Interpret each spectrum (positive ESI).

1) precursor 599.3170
strong (>30%): 339.2878 [C21H39O3+]
medium (5-30%): 581.3863 581.3088 [C27H50O11P+ loss of H2O] 581.2570 580.8057 555.2595 425.0725 419.2180 [C20H36O7P+] 407.1448 404.7437 390.0291 347.1621 [C16H28O6P+] 340.2933 338.0521 305.2151 276.9730 [C8H6O9P+] 243.1774 205.1952 [C15H25+] 177.9971 145.0497 [C6H9O4+] 143.0705 [C7H11O3+] 125.1352
Tentatively the lipid LPI 18:1 (C27H51O12P, [M+H]+). Estimated probability 0.62. Retention time: 4.6 min.

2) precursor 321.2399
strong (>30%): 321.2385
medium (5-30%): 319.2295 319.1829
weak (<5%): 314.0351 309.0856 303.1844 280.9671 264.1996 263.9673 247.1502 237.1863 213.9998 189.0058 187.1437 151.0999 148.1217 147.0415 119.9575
The ion is C18H34NaO3+. Another ion of the same compound would help confirm this. Retention time: 4.8 min.

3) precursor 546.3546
strong (>30%): 546.3541 [precursor] 487.2793 [C23H45NaO7P+ loss of C3H9N]
medium (5-30%): 520.2959 509.3340 507.1340 494.0938 488.2746 [C22H44NNaO7P+ loss of C4H10] 422.0850 417.2695 414.0085 399.2704 378.0287 365.2690 348.1689 341.3072 [C24H39N+•] 323.7073 317.2190 301.1443 244.1401 216.9972 105.1075 104.1082
Best ion formula, uncertain: C26H54NNaO7P+. Estimated probability 0.66. Retention time: 4.7 min.

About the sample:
Source: Homo sapiens
Acquired on: maXis
Study: DrugMetabolism
Keywords: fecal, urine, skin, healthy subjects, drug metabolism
